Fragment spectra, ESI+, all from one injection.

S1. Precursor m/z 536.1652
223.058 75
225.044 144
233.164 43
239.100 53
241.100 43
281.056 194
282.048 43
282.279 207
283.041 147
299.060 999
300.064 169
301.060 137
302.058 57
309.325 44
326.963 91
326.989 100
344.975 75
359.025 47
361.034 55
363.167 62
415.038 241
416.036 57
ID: Reads as siloxane background ion. This scan alone may not settle the call. Estimated probability 0.93. Retention time: 10.6 min.

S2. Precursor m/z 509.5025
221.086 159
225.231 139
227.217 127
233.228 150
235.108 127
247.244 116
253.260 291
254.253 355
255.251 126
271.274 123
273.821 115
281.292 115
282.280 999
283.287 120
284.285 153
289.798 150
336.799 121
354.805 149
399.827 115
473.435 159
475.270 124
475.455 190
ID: The ion is C32H65N2O2+. This scan alone may not settle the call. Much of the strong signal is not assigned to this ion. Retention time: 10.6 min.

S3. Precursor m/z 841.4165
219.179 121
293.107 88
294.107 63
415.170 148 C30H23O2+
416.166 63
421.367 74 C27H49O3+
457.181 57 C32H25O3+
471.230 93 C34H31O2+
529.530 67
563.226 999 C32H35O9+
564.235 392 C32H36O9+•
567.228 66
579.447 57
619.290 679 C36H43O9+
620.291 526
621.309 59
622.299 54
675.355 249 C40H51O9+
676.348 135
711.299 64
767.341 65 C45H51O11+
839.828 53
ID: Tentatively CC(C)(C)c1cc(CCC(=O)OCC(COC(=O)CCc2ccc(O)cc2)(COC(=O)CCc2ccc(O)cc2)COC(=O)CCc2ccc(O)cc2)cc(C(C)(C)C)c1O (C49H60O12, [M+H]+). Likely class: Carboxylic acids and derivatives. This scan alone may not settle the call. Estimated probability 0.59. Retention time: 10.7 min.
Possible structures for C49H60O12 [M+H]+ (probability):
  CC(C)(C)c1cc(CCC(=O)OCC(COC(=O)CCc2ccc(O)cc2)(COC(=O)CCc2ccc(O)cc2)COC(=O)CCc2ccc(O)cc2)cc(C(C)(C)C)c1O (59%)
  other (41%)

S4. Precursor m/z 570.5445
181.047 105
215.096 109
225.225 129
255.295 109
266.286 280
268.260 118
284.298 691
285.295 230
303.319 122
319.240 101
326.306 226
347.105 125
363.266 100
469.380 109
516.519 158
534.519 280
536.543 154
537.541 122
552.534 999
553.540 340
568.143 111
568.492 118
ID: C35H72NO4+; most likely C35H71NO4 as [M+H]+. No structure assigned. Retention time: 10.6 min.

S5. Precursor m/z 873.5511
535.231 146 C32H31N4O4+
536.243 50 C34H34NO5+
594.242 98
595.255 999 C34H35N4O6+
596.259 313
597.259 48
873.549 176 C54H73N4O6+ (precursor)
ID: Tentative composition C54H73N4O6+. This scan alone may not settle the call. Estimated probability 0.74. Retention time: 10.6 min.
Possible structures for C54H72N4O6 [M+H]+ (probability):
  CCC1=C(C)c2cc3[nH]c(cc4nc(c5c6[nH]c(cc1n2)c(C)c6C(=O)C5C(=O)OC)C(CCC(=O)OCC=C(C)CCCC(C)CCCC(C)CCCC(C)C)C4C)c(C)c3C=O (12%)
  other (88%)

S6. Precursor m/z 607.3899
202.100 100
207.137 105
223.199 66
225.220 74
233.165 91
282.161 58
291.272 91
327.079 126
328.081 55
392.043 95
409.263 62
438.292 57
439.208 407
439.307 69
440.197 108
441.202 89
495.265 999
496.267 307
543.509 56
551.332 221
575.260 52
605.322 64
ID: Tentative composition C38H56O4P+. Retention time: 10.6 min.

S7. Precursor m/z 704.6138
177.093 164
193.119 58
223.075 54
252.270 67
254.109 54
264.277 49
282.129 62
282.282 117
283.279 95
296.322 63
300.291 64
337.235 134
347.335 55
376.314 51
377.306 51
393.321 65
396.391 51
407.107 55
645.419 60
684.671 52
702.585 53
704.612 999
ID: Tentative composition C42H83NNaO5+. Another ion of the same compound would help confirm this. Retention time: 10.5 min.

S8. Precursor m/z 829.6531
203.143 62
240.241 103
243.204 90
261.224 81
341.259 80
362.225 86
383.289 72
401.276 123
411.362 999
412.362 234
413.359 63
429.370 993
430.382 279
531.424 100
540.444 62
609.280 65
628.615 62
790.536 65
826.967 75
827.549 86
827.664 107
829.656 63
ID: Tentative composition C51H89O8+. This scan alone may not settle the call. Retention time: 10.8 min.

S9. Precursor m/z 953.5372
205.120 56 C11H18NaO2+
406.183 69 C19H29NNaO7+
415.176 86
471.231 35
513.241 31
563.226 999
564.230 274
565.242 75
619.288 603
620.297 174
621.299 49
675.354 497
676.356 230
677.350 57
711.278 55 C40H40N4NaO7+
731.414 331
732.420 171
733.427 69
767.346 37
823.414 31
ID: Tentative composition C56H74N4NaO8+. Another ion of the same compound would help confirm this. Estimated probability 0.57. Retention time: 10.7 min.

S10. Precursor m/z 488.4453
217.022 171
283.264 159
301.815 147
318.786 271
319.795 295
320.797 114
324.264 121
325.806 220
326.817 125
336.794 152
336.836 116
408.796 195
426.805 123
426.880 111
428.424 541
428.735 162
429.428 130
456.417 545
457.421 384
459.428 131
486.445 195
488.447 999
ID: Tentative composition C32H58NO2+. Much of the strong signal is not assigned to this ion. Retention time: 10.5 min.

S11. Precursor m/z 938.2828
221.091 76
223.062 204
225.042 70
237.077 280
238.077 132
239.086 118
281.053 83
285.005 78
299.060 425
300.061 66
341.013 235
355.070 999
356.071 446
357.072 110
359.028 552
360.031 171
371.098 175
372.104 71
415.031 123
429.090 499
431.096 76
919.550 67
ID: Reads as siloxane background ion. Estimated probability 0.95. Retention time: 10.7 min.

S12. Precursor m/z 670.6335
238.250 93
250.252 350 C17H32N+
251.238 187
252.263 157
264.271 340
265.251 192 C18H33O+
268.262 778 C17H34NO+
269.265 195
282.280 628 C18H36NO+
283.282 119
286.273 510 C17H36NO2+
287.279 139
300.289 318 C18H38NO2+
301.295 187
319.307 108
616.603 154 C41H78NO2+
634.614 569 C41H80NO3+
635.617 248
636.620 102
652.624 999 C41H82NO4+
653.627 442
654.638 172
ID: C41H84NO5+; most likely C41H83NO5 as [M+H]+. No structure assigned. Estimated probability 0.94. Retention time: 10.7 min.

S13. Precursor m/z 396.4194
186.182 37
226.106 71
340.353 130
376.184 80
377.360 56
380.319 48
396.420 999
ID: Tentative composition C26H54NO+. This scan alone may not settle the call. Retention time: 10.8 min.

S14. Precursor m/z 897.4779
219.100 56
310.311 44
397.163 48 C23H25O6+
415.174 142 C23H27O7+
471.253 33
533.257 50 C25H41O12+
563.226 999 C32H35O9+
564.229 363
565.227 52 C28H37O12+
593.273 85 C34H41O9+
619.286 646
620.290 191
621.249 32
621.294 62
675.349 506 C40H51O9+
676.359 135 C40H52O9+•
677.349 35
711.276 117 C41H43O11+
712.285 106 C41H44O11+•
731.422 40
732.419 65
767.325 31
ID: Tentative composition C53H69O12+. Estimated probability 0.57. Retention time: 10.7 min.
Possible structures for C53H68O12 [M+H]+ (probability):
  CC(C)(C)c1cc(CCC(=O)OCC(COC(=O)CCc2ccc(O)cc2)(COC(=O)CCc2ccc(O)cc2)COC(=O)CCc2cc(C(C)(C)C)c(O)c(C(C)(C)C)c2)ccc1O (in silico) (14%)
  other (86%)

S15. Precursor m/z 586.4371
362.188 66 C20H29NO3P+
418.249 307 C24H37NO3P+
419.253 68
474.313 999 C28H45NO3P+
475.314 269
530.376 228 C32H53NO3P+
531.380 85
ID: C36H61NO3P+; most likely C36H60NO3P as [M+H]+. No structure assigned. Likely class: Benzene and substituted derivatives. Estimated probability 0.82. Retention time: 10.7 min.
Possible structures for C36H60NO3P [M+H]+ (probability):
  CCCCN(CCCC)P(=O)(Oc1ccc(C(C)(C)C)cc1C(C)(C)C)Oc1ccc(C(C)(C)C)cc1C(C)(C)C (in silico) (11%)
  CC(C)(C)c1cc(C(C)(C)C)c(OP(N)(=O)Oc2c(C(C)(C)C)cc(C(C)(C)C)cc2C(C)(C)C)c(C(C)(C)C)c1 (in silico) (3%)
  other (86%)

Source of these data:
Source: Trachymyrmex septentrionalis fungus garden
Acquired on: maXis
Sample: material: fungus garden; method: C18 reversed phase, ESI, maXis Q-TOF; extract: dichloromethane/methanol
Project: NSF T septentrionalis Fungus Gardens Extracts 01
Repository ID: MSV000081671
